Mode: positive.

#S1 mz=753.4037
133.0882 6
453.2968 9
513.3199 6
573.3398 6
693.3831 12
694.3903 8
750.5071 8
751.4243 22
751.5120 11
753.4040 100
Precursor loses C2H4O2 to 693.3831, C6H12O6 to 573.3398. tR 6.8 min.

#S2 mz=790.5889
85.1020 7 C6H13+
87.0442 10 C4H7O2+
89.0600 25 C4H9O2+
127.1497 6
133.0861 27
177.1118 19
291.2306 9 C19H31O2+
773.5626 6 C39H81O14+ (NH3 lost)
788.5387 9
790.5892 100 precursor
Ion formula probably C39H84NO14+. tR 6.9 min.

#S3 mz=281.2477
81.0711 17
95.0863 41 C7H11+
107.0848 24 C8H11+
111.1166 32 C8H15+
123.1168 16 C9H15+
141.1282 100
142.1297 22
175.1489 16
253.2523 44 C17H33O+ (CO lost)
281.2491 34 precursor
Composition C18H33O2+; not identified further. tR 6.7 min.

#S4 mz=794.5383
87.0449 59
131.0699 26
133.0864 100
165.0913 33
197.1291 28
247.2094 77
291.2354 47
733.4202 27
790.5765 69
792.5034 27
By mass alone: 87.0449 C4H7O2+. tR 6.8 min.

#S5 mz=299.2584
95.0876 15
97.1010 13 C7H13+
111.1173 16 C8H15+
123.1165 18 C9H15+
141.1269 34 C9H17O+
245.2259 14 C18H29+ (3 H2O lost)
253.2571 30
263.2379 16 C18H31O+ (2 H2O lost)
281.2472 22 C18H33O2+ (H2O lost)
299.2589 100 precursor
C18H35O3+; most likely C18H34O3 as [M+H]+. No structure assigned. tR 6.7 min.
Candidates for C18H34O3 [M+H]+, with the chance of each: 10-Oxooctadecanoic acid, CCCCCCCCC(=O)CCCCCCCCC(=O)O 0.26; FA 18:1+1O, CCCCCCCCC1OC1CCCCCCCC(=O)O 0.05; something else 0.69

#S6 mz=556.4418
89.0598 27 C4H9O2+
133.0865 23
177.1132 10
257.2462 10 C16H33O2+
371.2291 8 C16H35O9+
539.4172 81 C28H59O9+ (NH3 lost)
540.4183 17
553.2982 7
554.3015 5
556.4422 100 precursor
[M+NH4]+ of C28H58O9; a weak lead is Octaethylene glycol monododecyl ether, CCCCCCCCCCCCOCCOCCOCCOCCOCCOCCOCCOCCO or something close to it. tR 6.6 min.
Candidates for C28H58O9 [M+NH4]+, with the chance of each: Octaethylene glycol monododecyl ether, CCCCCCCCCCCCOCCOCCOCCOCCOCCOCCOCCOCCO 0.62; something else 0.38

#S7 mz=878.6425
85.1009 6 C6H13+
89.0603 39 C4H9O2+
117.0933 6
133.0857 21
177.1121 10
178.1201 6
183.2115 5 C13H27+
221.1418 8 C13H19NO2+•
861.6115 11 C43H89O16+ (NH3 lost)
878.6402 100 precursor
Ion formula probably C43H92NO16+. tR 6.9 min.

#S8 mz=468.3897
85.1003 16 C6H13+
89.0601 16
133.0861 39
177.1125 11
257.2447 14
283.1716 31
407.2419 12
451.3627 100 C24H51O7+ (NH3 lost)
452.3662 53
468.3882 39 precursor
[M+NH4]+ of C24H50O7; a weak lead is Hexaethylene glycol monododecyl ether, CCCCCCCCCCCCOCCOCCOCCOCCOCCOCCO or something close to it. tR 6.7 min.
Candidates for C24H50O7 [M+NH4]+, with the chance of each: Hexaethylene glycol monododecyl ether, CCCCCCCCCCCCOCCOCCOCCOCCOCCOCCO 0.66; something else 0.34

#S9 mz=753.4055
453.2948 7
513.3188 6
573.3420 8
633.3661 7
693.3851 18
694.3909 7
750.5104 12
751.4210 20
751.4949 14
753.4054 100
Precursor loses C2H4O2 to 693.3851, C6H12O6 to 573.3420. tR 6.8 min.

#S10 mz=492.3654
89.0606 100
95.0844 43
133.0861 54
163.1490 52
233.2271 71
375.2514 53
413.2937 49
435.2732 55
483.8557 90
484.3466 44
Ion formula probably C29H50NO5+. This spectrum alone may not be enough to confirm it. tR 6.8 min.

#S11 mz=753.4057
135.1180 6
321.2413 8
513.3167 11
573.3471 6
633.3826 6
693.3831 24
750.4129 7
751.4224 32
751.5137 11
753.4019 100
Precursor loses C2H4O2 to 693.3831. tR 6.7 min.

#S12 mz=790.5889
87.0429 5 C4H7O2+
89.0601 27 C4H9O2+
117.0939 5
133.0860 38
177.1106 16
183.2111 3 C13H27+
221.1388 5 C10H21O5+
773.5715 6
774.5853 4
790.5887 100 precursor
C39H84NO14+; most likely C39H80O14 as [M+NH4]+. No structure assigned. tR 6.9 min.
Candidates for C39H80O14 [M+NH4]+, with the chance of each: CCCCCCCCCCCCCOCCOCCOCCOCCOCCOCCOCCOCCOCCOCCOCCOCCOCCO 0.37; CC(C)CCCCCCCCCCOCCOCCOCCOCCOCCOCCOCCOCCOCCOCCOCCOCCOCCO 0.06; something else 0.57

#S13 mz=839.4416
133.0853 11
479.3130 11 C29H44NaO4+
539.3363 9 C31H48NaO6+
597.3755 15 C34H54NaO7+
599.3557 14 C33H52NaO8+
659.3829 16 C30H59O15+
779.4219 23
780.4274 9
837.4563 28
839.4408 100 precursor
Ion formula probably C41H68NaO16+. This scan alone may not settle the call. tR 6.8 min.

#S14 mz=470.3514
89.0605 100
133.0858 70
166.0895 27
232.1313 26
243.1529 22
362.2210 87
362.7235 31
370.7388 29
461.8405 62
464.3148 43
By mass alone: 89.0605 C4H9O2+. tR 6.9 min.

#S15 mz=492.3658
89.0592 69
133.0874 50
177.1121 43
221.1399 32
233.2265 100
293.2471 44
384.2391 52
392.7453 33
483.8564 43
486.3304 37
By mass alone: 89.0592 C4H9O2+. tR 6.8 min.

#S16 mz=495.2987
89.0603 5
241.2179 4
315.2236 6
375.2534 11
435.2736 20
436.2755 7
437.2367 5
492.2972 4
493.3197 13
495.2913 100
Ion formula probably C27H43O8+. This scan alone may not settle the call. tR 6.7 min.

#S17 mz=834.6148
87.0443 3 C4H7O2+
89.0600 13 C4H9O2+
133.0856 14
177.1130 10
337.2901 4 C25H37+
757.4337 3
779.4244 4
817.5898 7 C41H85O15+ (NH3 lost)
832.5103 4
834.6144 100 precursor
Ion formula probably C41H88NO15+. tR 6.9 min.
Candidates for C41H84O15 [M+NH4]+, with the chance of each: CCCCCCCCCCCCCOCCOCCOCCOCCOCCOCCOCCOCCOCCOCCOCCOCCOCCOCCO 0.31; CC(C)CCCCCCCCCCOCCOCCOCCOCCOCCOCCOCCOCCOCCOCCOCCOCCOCCOCCO 0.05; something else 0.64

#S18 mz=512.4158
85.1014 11 C6H13+
89.0605 44 C4H9O2+
133.0861 47
177.1077 10
301.2753 13
327.2022 23 C14H31O8+
495.3900 97 C26H55O8+ (NH3 lost)
496.3909 35
497.3978 12
512.4178 100 precursor
[M+NH4]+ of C26H54O8; a weak lead is Dodecylheptaglycol, CCCCCCCCCCCCOCCOCCOCCOCCOCCOCCOCCO or something close to it. tR 6.7 min.
Candidates for C26H54O8 [M+NH4]+, with the chance of each: Dodecylheptaglycol, CCCCCCCCCCCCOCCOCCOCCOCCOCCOCCOCCO 0.67; something else 0.33

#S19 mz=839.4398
133.0866 10
247.2050 11 C17H27O+
248.2110 9
659.3830 11 C30H59O15+
777.4412 9 C40H66NaO13+ (CH2O3 lost)
779.4196 10
780.4247 13
835.4926 9
837.4630 39
839.4415 100 precursor
Ion formula probably C41H68NaO16+. This scan alone may not settle the call. tR 6.8 min.

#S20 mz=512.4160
85.1017 8 C6H13+
89.0609 22
133.0864 26
177.1126 11
257.2468 8 C16H33O2+
327.2021 17 C14H31O8+
495.3884 100 C26H55O8+ (NH3 lost)
496.3918 32
497.3984 9
512.4183 80 precursor
[M+NH4]+ of C26H54O8; a weak lead is Dodecylheptaglycol, CCCCCCCCCCCCOCCOCCOCCOCCOCCOCCOCCO or something close to it. Class: Organooxygen compounds. tR 6.7 min.
Candidates for C26H54O8 [M+NH4]+, with the chance of each: Dodecylheptaglycol, CCCCCCCCCCCCOCCOCCOCCOCCOCCOCCOCCO 0.68; something else 0.32

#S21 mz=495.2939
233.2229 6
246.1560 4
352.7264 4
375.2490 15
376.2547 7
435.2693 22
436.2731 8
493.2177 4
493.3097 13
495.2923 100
Ion formula probably C25H44NaO8+. This scan alone may not settle the call. tR 6.8 min.

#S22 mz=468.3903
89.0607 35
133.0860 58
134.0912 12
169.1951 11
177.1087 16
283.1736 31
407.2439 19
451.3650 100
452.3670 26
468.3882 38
Ion formula probably C24H54NO7+. This scan alone may not settle the call. tR 6.7 min.

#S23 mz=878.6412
83.0859 4 C6H11+
89.0603 30 C4H9O2+
131.0692 5 C6H11O3+
133.0863 31
177.1115 12
183.2118 4
271.2652 7
861.6171 6 C43H89O16+ (NH3 lost)
862.6133 4 C42H88NO16+ (CH4 lost)
878.6399 100 precursor
Ion formula probably C43H92NO16+. tR 6.8 min.
Candidates for C43H88O16 [M+NH4]+, with the chance of each: CCCCCCCCCCCCCOCCOCCOCCOCCOCCOCCOCCOCCOCCOCCOCCOCCOCCOCCOCCO 0.29; something else 0.71

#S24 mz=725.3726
89.0604 5 C4H9O2+
175.1476 5 C13H19+
199.1450 5
485.2908 8
545.3112 5
605.3305 11
665.3527 19
666.3563 10
723.3920 24
725.3751 100 precursor
Ion formula probably C35H58NaO14+. This scan alone may not settle the call. tR 6.7 min.

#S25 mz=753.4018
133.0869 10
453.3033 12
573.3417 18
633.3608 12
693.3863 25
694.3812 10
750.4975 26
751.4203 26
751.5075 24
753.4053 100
Not annotated. tR 6.8 min.

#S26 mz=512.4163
85.1023 7
89.0602 45 C4H9O2+
133.0853 37
177.1147 20
221.1378 8 C10H21O5+
257.2386 8
327.2025 17 C14H31O8+
495.3864 100 C26H55O8+ (NH3 lost)
496.3906 27
512.4172 82 precursor
[M+NH4]+ of C26H54O8; a weak lead is Dodecylheptaglycol, CCCCCCCCCCCCOCCOCCOCCOCCOCCOCCOCCO or something close to it. tR 6.7 min.
Candidates for C26H54O8 [M+NH4]+, with the chance of each: Dodecylheptaglycol, CCCCCCCCCCCCOCCOCCOCCOCCOCCOCCOCCO 0.66; something else 0.34

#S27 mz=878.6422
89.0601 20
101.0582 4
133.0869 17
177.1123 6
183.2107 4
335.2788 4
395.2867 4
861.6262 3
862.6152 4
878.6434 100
Ion formula probably C43H92NO16+. tR 6.8 min.

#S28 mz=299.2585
83.0857 12 C6H11+
97.1013 16 C7H13+
111.1164 10 C8H15+
123.1179 13
141.1289 28
245.2255 17 C18H29+ (3 H2O lost)
253.2530 23 C17H33O+ (CH2O2 lost)
263.2368 16 C18H31O+ (2 H2O lost)
281.2478 29 C18H33O2+ (H2O lost)
299.2581 100 precursor
C18H35O3+; most likely C18H34O3 as [M+H]+. No structure assigned. tR 6.7 min.
Candidates for C18H34O3 [M+H]+, with the chance of each: 10-Oxooctadecanoic acid, CCCCCCCCC(=O)CCCCCCCCC(=O)O 0.26; FA 18:1+1O, CCCCCCCCC1OC1CCCCCCCC(=O)O 0.05; something else 0.69

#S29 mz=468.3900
85.1038 8
89.0601 21
133.0848 27
177.1144 6
205.1963 10
283.1740 14 C12H27O7+
407.2439 9
451.3636 100 C24H51O7+ (NH3 lost)
452.3659 19
468.3904 27 precursor
[M+NH4]+ of C24H50O7; a weak lead is Hexaethylene glycol monododecyl ether, CCCCCCCCCCCCOCCOCCOCCOCCOCCOCCO or something close to it. tR 6.7 min.
Candidates for C24H50O7 [M+NH4]+, with the chance of each: Hexaethylene glycol monododecyl ether, CCCCCCCCCCCCOCCOCCOCCOCCOCCOCCO 0.67; something else 0.33

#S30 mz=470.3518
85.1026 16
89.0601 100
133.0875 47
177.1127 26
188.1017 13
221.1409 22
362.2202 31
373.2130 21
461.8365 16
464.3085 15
By mass alone: 89.0601 C4H9O2+. tR 6.8 min.

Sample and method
Source: Homo sapiens
Mass spectrometer: maXis
Study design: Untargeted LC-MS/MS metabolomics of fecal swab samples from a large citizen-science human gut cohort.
Material: feces
Extract: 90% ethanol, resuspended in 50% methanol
Clinical group: unhealthy (not otherwise specified)
Project: AmericanGut3K dataset
Keywords: Fecal
Repository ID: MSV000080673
